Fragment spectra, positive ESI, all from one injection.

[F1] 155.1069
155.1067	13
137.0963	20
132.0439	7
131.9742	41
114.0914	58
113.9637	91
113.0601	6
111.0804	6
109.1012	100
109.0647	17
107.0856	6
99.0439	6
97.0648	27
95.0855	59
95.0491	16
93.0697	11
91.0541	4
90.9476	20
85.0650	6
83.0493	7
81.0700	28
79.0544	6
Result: Likely formula C9H14O2 ([M+H]+, ion C9H15O2+). Eluted at 425 s.
Peak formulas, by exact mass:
- 79.0544 C6H7+ loss of C3H8O2
- 81.0700 C6H9+ loss of C3H6O2
- 83.0493 C5H7O+ loss of C4H8O
- 85.0650 C5H9O+ loss of C4H6O
- 93.0697 C7H9+ loss of C2H6O2
- 95.0491 C6H7O+ loss of C3H8O
- 95.0855 C7H11+ loss of C2H4O2
- 97.0648 C6H9O+ loss of C3H6O
- 99.0439 C5H7O2+ loss of C4H8
- 107.0856 C8H11+ loss of CH4O2
- 109.0647 C7H9O+ loss of C2H6O
- 109.1012 C8H13+ loss of CH2O2
- 111.0804 C7H11O+ loss of C2H4O
- 113.0601 C6H9O2+ loss of C3H6
- 137.0963 C9H13O+ loss of H2O
- 155.1067 C9H15O2+ (precursor)

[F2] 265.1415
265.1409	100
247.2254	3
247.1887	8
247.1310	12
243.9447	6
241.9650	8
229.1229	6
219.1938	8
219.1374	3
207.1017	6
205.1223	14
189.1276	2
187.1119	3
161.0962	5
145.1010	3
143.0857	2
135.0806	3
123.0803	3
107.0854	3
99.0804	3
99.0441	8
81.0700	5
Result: Best ion formula, uncertain: C13H22NaO4+. A better scan would help confirm this. Eluted at 459 s.
Peak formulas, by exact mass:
- 81.0700 C6H9+
- 99.0441 C5H7O2+
- 99.0804 C6H11O+
- 107.0854 C8H11+
- 123.0803 C8H11O+
- 135.0806 C9H11O+
- 143.0857 C11H11+
- 145.1010 C11H13+
- 161.0962 C11H13O+
- 187.1119 C13H15O+ loss of H7NaO3
- 189.1276 C13H17O+ loss of H5NaO3
- 205.1223 C13H17O2+ loss of H5NaO2
- 247.1310 C13H20NaO3+ loss of H2O
- 265.1409 C13H22NaO4+ (precursor)

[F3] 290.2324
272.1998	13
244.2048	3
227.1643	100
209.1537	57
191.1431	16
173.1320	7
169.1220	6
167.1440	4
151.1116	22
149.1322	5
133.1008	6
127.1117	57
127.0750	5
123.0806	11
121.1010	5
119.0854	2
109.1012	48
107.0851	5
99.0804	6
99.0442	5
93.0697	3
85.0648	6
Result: Best ion formula, uncertain: C15H32NO4+. Eluted at 447 s.
Peak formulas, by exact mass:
- 85.0648 C5H9O+
- 99.0442 C5H7O2+
- 99.0804 C6H11O+
- 107.0851 C8H11+
- 109.1012 C8H13+
- 121.1010 C9H13+
- 123.0806 C8H11O+
- 127.0750 C7H11O2+
- 127.1117 C8H15O+
- 133.1008 C10H13+
- 149.1322 C11H17+
- 151.1116 C10H15O+
- 173.1320 C13H17+
- 191.1431 C13H19O+ loss of C2H13NO3
- 209.1537 C13H21O2+ loss of C2H11NO2
- 227.1643 C13H23O3+ loss of C2H9NO

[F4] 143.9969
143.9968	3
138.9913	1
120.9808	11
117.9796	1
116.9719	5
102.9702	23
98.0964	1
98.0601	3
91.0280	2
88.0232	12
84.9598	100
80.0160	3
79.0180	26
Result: Reads as calcium adduct ion (CaC3H6NO3+). Eluted at 422 s.

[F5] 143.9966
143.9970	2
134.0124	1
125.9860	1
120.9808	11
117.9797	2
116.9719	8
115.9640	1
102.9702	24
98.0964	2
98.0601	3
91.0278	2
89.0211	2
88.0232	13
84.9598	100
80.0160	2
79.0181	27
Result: Reads as calcium adduct ion (CaC3H6NO3+). Eluted at 428 s.

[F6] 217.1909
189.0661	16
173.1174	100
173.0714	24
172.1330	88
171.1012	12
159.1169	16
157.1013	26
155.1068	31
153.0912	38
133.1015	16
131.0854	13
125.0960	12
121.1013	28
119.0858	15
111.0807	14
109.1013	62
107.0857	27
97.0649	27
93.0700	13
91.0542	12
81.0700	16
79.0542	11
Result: Possibly a dimer of the ion at 109.1013. Losses from the precursor: C2H7N to 172.1330. Small ions: 109.1013 C8H13+, 81.0700 C6H9+. No confident formula. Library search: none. Eluted at 451 s.

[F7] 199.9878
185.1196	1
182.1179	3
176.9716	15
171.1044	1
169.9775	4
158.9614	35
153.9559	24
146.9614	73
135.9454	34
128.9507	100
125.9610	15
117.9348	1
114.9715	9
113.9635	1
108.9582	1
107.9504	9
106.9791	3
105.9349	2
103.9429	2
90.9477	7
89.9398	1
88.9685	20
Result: Likely inorganic or metal-containing ion. Eluted at 439 s.

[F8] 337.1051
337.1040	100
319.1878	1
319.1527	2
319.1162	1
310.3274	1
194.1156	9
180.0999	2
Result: Best ion formula, uncertain: C18H18NaO5+. Another ion of the same compound would help confirm this. Eluted at 438 s.

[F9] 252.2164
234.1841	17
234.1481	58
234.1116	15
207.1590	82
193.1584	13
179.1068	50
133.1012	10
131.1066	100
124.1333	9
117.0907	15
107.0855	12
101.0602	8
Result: Losses from the precursor: C2H7N to 207.1590. No confident formula. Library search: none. Eluted at 448 s.

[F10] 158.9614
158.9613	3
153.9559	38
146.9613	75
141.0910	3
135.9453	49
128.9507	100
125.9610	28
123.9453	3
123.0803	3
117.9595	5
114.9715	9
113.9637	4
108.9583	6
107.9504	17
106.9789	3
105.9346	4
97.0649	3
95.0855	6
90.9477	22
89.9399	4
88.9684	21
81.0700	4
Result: Likely inorganic or metal-containing ion. Eluted at 428 s.

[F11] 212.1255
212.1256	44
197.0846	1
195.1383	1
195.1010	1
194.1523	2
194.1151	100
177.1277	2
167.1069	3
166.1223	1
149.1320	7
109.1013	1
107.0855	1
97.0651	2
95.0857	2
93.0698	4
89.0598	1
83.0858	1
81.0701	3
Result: Best ion formula, uncertain: C9H19NNaO3+. A better scan would help confirm this. Eluted at 449 s.
Peak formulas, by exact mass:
- 194.1151 C9H17NNaO2+ loss of H2O
- 212.1256 C9H19NNaO3+ (precursor)

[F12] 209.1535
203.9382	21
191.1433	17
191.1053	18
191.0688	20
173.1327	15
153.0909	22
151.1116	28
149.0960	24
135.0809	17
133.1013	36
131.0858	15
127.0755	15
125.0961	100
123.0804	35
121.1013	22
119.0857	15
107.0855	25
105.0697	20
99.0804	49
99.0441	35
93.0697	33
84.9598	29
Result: Likely formula C13H20O2 ([M+H]+, ion C13H21O2+). Eluted at 429 s.
Peak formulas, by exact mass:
- 93.0697 C7H9+
- 99.0441 C5H7O2+
- 99.0804 C6H11O+
- 105.0697 C8H9+
- 107.0855 C8H11+
- 119.0857 C9H11+ loss of C4H10O2
- 121.1013 C9H13+ loss of C4H8O2
- 123.0804 C8H11O+ loss of C5H10O
- 125.0961 C8H13O+ loss of C5H8O
- 127.0755 C7H11O2+ loss of C6H10
- 131.0858 C10H11+ loss of C3H10O2
- 133.1013 C10H13+ loss of C3H8O2
- 135.0809 C9H11O+ loss of C4H10O
- 149.0960 C10H13O+ loss of C3H8O
- 151.1116 C10H15O+ loss of C3H6O
- 153.0909 C9H13O2+ loss of C4H8
- 173.1327 C13H17+ loss of 2 H2O
- 191.1433 C13H19O+ loss of H2O
Chance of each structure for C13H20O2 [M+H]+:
- 0.21 CC(=O)C=CC12OC1(C)CCCC2(C)C
- 0.09 3,5,5-trimethyl-4-(3-oxobutyl)cyclohex-2-en-1-one, CC(=O)CCC1C(C)=CC(=O)CC1(C)C
- 0.70 other

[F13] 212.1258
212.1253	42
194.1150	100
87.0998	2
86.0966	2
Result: Best ion formula, uncertain: C9H19NNaO3+. A better scan would help confirm this. Eluted at 443 s.
Peak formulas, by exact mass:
- 194.1150 C9H17NNaO2+ loss of H2O
- 212.1253 C9H19NNaO3+ (precursor)

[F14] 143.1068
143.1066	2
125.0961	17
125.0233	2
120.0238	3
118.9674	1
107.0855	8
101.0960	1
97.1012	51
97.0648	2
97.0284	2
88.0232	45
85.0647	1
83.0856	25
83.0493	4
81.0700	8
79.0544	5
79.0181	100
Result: Likely formula C8H14O2 ([M+H]+, ion C8H15O2+). Much of the strong signal is not assigned to this ion. Eluted at 440 s.

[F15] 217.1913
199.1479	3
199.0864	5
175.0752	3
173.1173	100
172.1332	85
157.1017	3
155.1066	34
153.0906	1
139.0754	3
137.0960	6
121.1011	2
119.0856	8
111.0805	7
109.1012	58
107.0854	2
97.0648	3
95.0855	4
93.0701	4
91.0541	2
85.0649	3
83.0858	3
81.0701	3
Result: Possibly a dimer of the ion at 109.1012. Losses from the precursor: C2H7N to 172.1332. Small ions: 109.1012 C8H13+. No confident formula. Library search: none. Eluted at 445 s.

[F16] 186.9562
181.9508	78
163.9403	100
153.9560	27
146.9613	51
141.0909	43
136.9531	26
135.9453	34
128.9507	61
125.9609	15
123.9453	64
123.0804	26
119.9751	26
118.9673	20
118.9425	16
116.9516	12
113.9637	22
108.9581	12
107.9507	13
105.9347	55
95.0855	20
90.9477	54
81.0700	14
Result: Likely inorganic or metal-containing ion. Eluted at 426 s.

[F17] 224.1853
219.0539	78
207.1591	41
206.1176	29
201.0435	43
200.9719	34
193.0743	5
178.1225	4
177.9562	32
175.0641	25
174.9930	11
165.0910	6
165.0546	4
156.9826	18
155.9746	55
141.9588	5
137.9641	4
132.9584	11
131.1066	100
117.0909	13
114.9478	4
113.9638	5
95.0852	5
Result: Likely formula C10H22O4 ([M+NH4]+, ion C10H26NO4+). Much of the strong signal is not assigned to this ion. Eluted at 448 s.

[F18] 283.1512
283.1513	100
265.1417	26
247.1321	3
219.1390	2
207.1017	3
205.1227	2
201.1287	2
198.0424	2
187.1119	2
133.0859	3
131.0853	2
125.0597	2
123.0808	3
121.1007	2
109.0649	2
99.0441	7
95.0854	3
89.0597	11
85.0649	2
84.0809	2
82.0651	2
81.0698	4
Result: Likely formula C13H24O5 ([M+Na]+, ion C13H24NaO5+). A better scan would help confirm this. Eluted at 423 s.
Peak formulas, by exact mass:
- 81.0698 C6H9+
- 85.0649 C5H9O+
- 89.0597 C4H9O2+
- 95.0854 C7H11+
- 99.0441 C5H7O2+
- 109.0649 C7H9O+
- 121.1007 C9H13+
- 123.0808 C8H11O+
- 125.0597 C7H9O2+
- 131.0853 C10H11+
- 133.0859 C6H13O3+
- 187.1119 C13H15O+ loss of H9NaO4
- 205.1227 C13H17O2+ loss of H7NaO3
- 265.1417 C13H22NaO4+ loss of H2O
- 283.1513 C13H24NaO5+ (precursor)

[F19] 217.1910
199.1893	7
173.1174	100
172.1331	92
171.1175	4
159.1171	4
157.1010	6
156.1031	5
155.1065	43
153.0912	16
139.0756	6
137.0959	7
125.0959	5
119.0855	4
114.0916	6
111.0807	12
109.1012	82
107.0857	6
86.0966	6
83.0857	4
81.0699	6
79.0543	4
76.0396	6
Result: Possibly a dimer of the ion at 109.1012. Losses from the precursor: C2H7N to 172.1331. Small ions: 114.0916 C6H12NO+, 109.1012 C8H13+, 86.0966 C5H12N+, 81.0699 C6H9+, 76.0396 C2H6NO2+. No confident formula. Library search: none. Eluted at 434 s.

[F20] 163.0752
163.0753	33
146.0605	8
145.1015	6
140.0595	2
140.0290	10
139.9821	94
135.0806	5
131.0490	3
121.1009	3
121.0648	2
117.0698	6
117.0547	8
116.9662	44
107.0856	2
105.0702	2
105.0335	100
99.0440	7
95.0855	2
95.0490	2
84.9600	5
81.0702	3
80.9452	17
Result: Likely formula C10H10O2 ([M+H]+, ion C10H11O2+). Much of the strong signal is not assigned to this ion. Eluted at 424 s.

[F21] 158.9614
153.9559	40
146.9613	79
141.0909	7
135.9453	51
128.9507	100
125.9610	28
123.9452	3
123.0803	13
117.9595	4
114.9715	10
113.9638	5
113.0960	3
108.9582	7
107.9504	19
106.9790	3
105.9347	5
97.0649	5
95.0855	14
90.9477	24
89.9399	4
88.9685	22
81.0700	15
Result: Likely inorganic or metal-containing ion. Eluted at 451 s.

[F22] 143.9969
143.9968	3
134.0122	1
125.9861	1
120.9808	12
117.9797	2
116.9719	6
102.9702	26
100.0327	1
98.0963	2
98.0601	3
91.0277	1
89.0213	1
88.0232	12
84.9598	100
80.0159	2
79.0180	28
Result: Reads as calcium adduct ion (CaC3H6NO3+). Eluted at 437 s.
